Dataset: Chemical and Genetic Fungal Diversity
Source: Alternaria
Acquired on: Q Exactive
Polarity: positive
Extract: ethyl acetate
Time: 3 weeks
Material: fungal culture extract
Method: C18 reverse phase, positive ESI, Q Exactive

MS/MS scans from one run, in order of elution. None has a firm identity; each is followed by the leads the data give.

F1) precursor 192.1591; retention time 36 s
strong (>30%): 58.065 [C3H8N+] 174.055 174.148 [C9H20NO2+ loss of H2O] 192.159 [C9H22NO3+ (precursor)]
medium (5-30%): 59.049 [C3H7O+] 98.096 [C6H12N+ loss of C3H10O3] 116.107 [C6H14NO+ loss of C3H8O2] 156.138 [C9H18NO+ loss of 2 H2O]
weak (<5%): 69.070 76.075 81.070 [C6H9+] 91.054 95.085 105.070 108.044 114.091 128.019 133.064 133.101 137.060 146.059 147.116 150.055 151.038 168.977 175.058 175.075 175.152
Annotation?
[M+H]+ of C9H21NO3; a weak lead is Triisopropanolamine, CC(O)CN(CC(C)O)CC(C)O or something close to it. Estimated probability 0.61.
Possible structures for C9H21NO3 [M+H]+ (probability): Triisopropanolamine, CC(O)CN(CC(C)O)CC(C)O (48%); 1-[2-hydroxypropan-2-yl(1-hydroxypropyl)amino]propan-1-ol, CCC(O)N(C(O)CC)C(C)(C)O (5%); none of these (47%)

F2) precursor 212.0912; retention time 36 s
strong (>30%): 57.070 [C4H9+] 151.072 165.065 170.081 [C8H12NO3+ loss of C2H2O]
medium (5-30%): 70.065 [C4H8N+] 85.065 [C5H9O+] 111.055 119.073 125.059 [C7H9O2+ loss of C3H5NO2] 128.034 [C5H6NO3+ loss of C5H8O] 132.057 [C9H8O+•] 140.034 [C6H6NO3+ loss of C4H8O] 152.070 [C8H10NO2+ loss of C2H4O2] 153.054 [C8H9O3+ loss of C2H5NO] 156.065 [C7H10NO3+ loss of C3H4O] 163.072 165.086 181.083 184.108 194.080 [C10H12NO3+ loss of H2O] 195.076 195.098 212.090 [C10H14NO4+ (precursor)]
weak (<5%): 81.070 [C6H9+] 135.091 167.070 177.067 177.102
What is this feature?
Best ion formula, uncertain: C10H14NO4+. Estimated probability 0.81.

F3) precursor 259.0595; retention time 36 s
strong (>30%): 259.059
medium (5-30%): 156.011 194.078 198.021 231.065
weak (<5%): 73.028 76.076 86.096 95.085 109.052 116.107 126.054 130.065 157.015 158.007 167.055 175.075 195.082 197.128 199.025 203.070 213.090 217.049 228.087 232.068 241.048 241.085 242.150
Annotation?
Ion formula C14H11O5+; adduct and structure open. This scan alone may not settle the call.
